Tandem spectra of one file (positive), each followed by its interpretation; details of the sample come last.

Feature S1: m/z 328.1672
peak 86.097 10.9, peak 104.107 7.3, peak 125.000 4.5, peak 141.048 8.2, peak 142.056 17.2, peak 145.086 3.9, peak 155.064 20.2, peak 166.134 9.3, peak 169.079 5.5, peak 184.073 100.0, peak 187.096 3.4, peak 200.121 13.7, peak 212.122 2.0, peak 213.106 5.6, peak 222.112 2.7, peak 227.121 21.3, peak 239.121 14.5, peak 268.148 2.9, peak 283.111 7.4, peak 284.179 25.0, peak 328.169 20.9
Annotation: Small ions: 104.107 C5H14NO+, 86.097 C5H12N+. Formula: undetermined. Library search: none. Retention time: 0.6 min.

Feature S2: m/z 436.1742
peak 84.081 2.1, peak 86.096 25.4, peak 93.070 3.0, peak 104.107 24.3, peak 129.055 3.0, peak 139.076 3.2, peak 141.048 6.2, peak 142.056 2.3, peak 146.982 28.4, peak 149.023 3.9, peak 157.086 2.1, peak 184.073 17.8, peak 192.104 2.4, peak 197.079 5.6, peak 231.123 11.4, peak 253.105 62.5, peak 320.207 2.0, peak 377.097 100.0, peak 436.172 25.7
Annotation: A weak lead: LPC 8:1;O2, C16H32NO9P, [M+Na]+. Retention time: 0.6 min.
Peaks:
436.172 C16H32NNaO9P+ (precursor)
377.097 C13H23NaO9P+
253.105 C11H18NaO5+
231.123 C11H19O5+
197.079 C8H14NaO4+
146.982 C2H5NaO4P+
104.107 C5H14NO+
86.096 C5H12N+

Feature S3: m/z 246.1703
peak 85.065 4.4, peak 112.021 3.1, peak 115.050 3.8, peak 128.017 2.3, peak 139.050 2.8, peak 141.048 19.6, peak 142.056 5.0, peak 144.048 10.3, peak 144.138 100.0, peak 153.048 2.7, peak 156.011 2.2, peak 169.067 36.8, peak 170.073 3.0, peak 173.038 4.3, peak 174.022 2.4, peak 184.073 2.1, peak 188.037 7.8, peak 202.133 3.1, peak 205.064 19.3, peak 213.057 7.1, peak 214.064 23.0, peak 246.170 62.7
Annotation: Ion formula probably C12H24NO4+. Retention time: 0.6 min.

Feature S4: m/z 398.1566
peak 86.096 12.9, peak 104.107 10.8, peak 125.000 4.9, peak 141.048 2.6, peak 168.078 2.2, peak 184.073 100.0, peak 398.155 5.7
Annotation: A weak lead: LPC 7:2;O2, C15H28NO9P, [M+H]+. Retention time: 0.6 min.
Peaks:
398.155 C15H29NO9P+ (precursor)
125.000 C2H6O4P+
104.107 C5H14NO+
86.096 C5H12N+

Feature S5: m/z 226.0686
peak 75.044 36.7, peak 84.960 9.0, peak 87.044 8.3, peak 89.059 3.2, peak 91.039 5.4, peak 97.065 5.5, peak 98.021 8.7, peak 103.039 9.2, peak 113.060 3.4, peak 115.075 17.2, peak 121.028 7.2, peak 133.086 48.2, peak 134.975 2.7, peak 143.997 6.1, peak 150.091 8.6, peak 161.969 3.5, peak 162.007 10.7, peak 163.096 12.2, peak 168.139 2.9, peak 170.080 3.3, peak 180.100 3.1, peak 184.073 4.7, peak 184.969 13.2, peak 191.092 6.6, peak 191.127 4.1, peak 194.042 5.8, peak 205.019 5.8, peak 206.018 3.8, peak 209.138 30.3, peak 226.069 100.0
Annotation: Precursor loses CH4O to 194.042. Small ions: 113.060 C6H9O2+, 103.039 C4H7O3+, 91.039 C3H7O3+, 89.059 C4H9O2+, 87.044 C4H7O2+, 75.044 C3H7O2+. Formula: undetermined. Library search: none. Retention time: 0.7 min.

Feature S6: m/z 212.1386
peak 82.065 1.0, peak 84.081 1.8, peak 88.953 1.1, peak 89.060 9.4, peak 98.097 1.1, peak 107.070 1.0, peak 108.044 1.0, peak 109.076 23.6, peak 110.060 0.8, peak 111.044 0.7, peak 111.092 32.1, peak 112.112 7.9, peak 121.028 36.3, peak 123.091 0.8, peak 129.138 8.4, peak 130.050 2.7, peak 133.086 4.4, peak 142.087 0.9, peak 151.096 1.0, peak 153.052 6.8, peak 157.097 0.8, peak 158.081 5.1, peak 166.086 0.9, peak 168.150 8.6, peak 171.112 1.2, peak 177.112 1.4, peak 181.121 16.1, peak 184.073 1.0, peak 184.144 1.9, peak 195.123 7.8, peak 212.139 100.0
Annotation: Ion formula probably C10H18N3O2+. This scan alone may not settle the call. Retention time: 0.7 min.
Peaks:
212.139 C10H18N3O2+ (precursor)
184.144 C9H18N3O+
181.121 C9H15N3O+•
168.150 C9H18N3+
129.138 C7H17N2+
112.112 C7H14N+
111.092 C6H11N2+
109.076 C6H9N2+
84.081 C5H10N+

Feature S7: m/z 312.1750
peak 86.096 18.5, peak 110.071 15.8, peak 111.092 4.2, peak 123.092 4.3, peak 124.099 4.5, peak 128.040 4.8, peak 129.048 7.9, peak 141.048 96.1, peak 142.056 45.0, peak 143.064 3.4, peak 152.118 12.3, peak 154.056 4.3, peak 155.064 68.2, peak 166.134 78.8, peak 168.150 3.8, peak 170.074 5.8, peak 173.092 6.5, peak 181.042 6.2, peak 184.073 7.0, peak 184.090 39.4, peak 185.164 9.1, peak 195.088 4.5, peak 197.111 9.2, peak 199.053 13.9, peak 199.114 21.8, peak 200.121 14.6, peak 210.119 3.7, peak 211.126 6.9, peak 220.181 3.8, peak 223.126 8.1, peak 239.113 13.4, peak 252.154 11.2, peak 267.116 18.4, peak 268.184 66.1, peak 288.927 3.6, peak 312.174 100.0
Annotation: Precursor loses CO2 to 268.184, C2H7N to 267.116, C2H4O2 to 252.154. Small ions: 86.096 C5H12N+. Formula: undetermined. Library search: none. Retention time: 0.7 min.

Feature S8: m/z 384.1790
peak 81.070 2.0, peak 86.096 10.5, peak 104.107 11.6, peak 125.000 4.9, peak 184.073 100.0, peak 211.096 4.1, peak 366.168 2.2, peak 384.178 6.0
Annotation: A weak lead: LPC 7:1;O, C15H30NO8P, [M+H]+. Retention time: 0.7 min.
Peaks:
384.178 C15H31NO8P+ (precursor)
211.096 C11H15O4+
125.000 C2H6O4P+
104.107 C5H14NO+
86.096 C5H12N+

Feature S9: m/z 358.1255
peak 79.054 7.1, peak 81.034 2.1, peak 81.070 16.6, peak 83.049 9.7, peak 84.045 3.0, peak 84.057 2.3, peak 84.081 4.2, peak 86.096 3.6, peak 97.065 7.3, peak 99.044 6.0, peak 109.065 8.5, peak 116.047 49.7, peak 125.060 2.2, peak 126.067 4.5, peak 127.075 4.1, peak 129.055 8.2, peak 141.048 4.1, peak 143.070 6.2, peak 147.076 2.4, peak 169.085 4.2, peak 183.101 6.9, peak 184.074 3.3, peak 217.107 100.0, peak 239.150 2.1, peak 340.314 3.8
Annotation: Precursor loses C2H8NO4P to 217.107. Small ions: 129.055 C6H9O3+, 81.070 C6H9+, 79.054 C6H7+. Ranked ion formulas (unconfirmed): C12H25NO9P+ (score 0.43, explains 93%); C17H21NNaO6+ (score 0.08, explains 93%). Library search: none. Retention time: 0.7 min.

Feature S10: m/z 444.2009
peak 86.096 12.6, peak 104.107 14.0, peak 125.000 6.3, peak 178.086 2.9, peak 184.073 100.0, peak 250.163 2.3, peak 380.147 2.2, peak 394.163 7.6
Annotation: A weak lead: LPC 9:1;O3, C17H34NO10P, [M+H]+. This ion alone may not settle the call. Retention time: 0.7 min.
Peaks:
394.163 C16H29NO8P+
125.000 C2H6O4P+
104.107 C5H14NO+
86.096 C5H12N+

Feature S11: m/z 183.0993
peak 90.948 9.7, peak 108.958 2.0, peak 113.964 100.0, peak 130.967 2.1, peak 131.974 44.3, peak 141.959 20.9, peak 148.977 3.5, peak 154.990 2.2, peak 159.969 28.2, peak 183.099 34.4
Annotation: Likely inorganic or metal-containing ion. Retention time: 0.9 min.

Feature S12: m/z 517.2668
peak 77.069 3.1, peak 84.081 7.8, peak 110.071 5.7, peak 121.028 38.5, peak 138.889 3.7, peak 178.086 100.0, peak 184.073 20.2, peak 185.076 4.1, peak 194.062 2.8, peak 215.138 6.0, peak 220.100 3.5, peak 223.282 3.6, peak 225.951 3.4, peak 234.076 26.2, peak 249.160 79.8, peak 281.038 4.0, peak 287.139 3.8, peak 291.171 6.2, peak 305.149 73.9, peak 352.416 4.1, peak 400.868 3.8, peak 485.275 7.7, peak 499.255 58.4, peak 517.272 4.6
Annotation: Precursor loses H2O to 499.255. Small ions: 110.071 C5H8N3+, 84.081 C5H10N+. Ranked ion formulas (unconfirmed): C24H42N2O8P+ (score 0.10, explains 87%); C29H38N2NaO5+ (score 0.08, explains 88%). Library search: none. Retention time: 1.0 min.

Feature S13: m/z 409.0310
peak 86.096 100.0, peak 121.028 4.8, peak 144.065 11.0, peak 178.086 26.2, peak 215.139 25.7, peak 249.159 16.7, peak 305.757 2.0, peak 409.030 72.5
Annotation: Small ions: 144.065 C6H10NO3+, 86.096 C5H12N+. Commonly read as 86.096 (leucine or isoleucine immonium), though other structures fit. Formula: undetermined. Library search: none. Retention time: 1.0 min.

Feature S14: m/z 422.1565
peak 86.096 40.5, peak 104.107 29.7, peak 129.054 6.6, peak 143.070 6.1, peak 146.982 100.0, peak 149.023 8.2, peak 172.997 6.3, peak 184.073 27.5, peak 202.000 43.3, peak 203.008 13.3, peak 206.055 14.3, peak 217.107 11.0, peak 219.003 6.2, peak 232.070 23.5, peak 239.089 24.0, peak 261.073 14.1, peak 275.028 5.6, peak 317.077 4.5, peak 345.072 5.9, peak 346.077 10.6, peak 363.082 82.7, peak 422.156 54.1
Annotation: A weak lead: LPC 7:1;O2, C15H30NO9P, [M+Na]+. Retention time: 1.0 min.
Peaks:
422.156 C15H30NNaO9P+ (precursor)
363.082 C12H21NaO9P+
275.028 C8H13NaO7P+
239.089 C10H16NaO5+
232.070 C7H16NNaO4P+
219.003 C5H9NaO6P+
217.107 C10H17O5+
206.055 C5H14NNaO4P+
203.008 C5H9NaO5P+
172.997 C4H7NaO4P+
149.023 C8H5O3+
146.982 C2H5NaO4P+
143.070 C7H11O3+
129.054 C6H9O3+
104.107 C5H14NO+
86.096 C5H12N+

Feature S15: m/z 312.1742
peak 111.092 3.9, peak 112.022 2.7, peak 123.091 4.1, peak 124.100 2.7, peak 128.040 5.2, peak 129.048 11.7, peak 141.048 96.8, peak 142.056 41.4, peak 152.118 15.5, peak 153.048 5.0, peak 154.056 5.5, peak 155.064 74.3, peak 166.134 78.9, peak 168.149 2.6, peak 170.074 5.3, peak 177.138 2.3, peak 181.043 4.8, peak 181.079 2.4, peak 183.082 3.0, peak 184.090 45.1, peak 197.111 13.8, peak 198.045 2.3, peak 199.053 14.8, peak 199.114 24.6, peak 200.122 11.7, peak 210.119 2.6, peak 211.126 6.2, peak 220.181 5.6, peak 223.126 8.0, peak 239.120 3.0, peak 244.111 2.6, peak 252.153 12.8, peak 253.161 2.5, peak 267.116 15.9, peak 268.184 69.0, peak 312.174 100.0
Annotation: Precursor loses CO2 to 268.184, C2H7N to 267.116, C2H4O2 to 252.153. Ranked ion formulas (unconfirmed): C15H26N3O2S+ (score 0.28, explains 100%). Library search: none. Retention time: 1.0 min.

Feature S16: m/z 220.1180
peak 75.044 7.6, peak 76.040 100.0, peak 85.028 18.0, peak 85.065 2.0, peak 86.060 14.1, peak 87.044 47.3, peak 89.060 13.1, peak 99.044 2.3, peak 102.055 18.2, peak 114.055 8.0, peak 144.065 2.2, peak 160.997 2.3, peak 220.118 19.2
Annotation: Likely formula C9H17NO5 ([M+H]+, ion C9H18NO5+). Retention time: 1.2 min.
Peaks:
220.118 C9H18NO5+ (precursor)
114.055 C5H8NO2+
102.055 C4H8NO2+
89.060 C4H9O2+
87.044 C4H7O2+
86.060 C4H8NO+
85.028 C4H5O2+
76.040 C2H6NO2+
75.044 C3H7O2+

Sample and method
Organism or sample type: Tunicata
Instrument: 6545 Q-TOF LC/MS
Preparation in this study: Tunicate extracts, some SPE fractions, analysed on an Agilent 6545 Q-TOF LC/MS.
Method: Agilent 6545 Q-TOF LC/MS
Material: tunicate
Data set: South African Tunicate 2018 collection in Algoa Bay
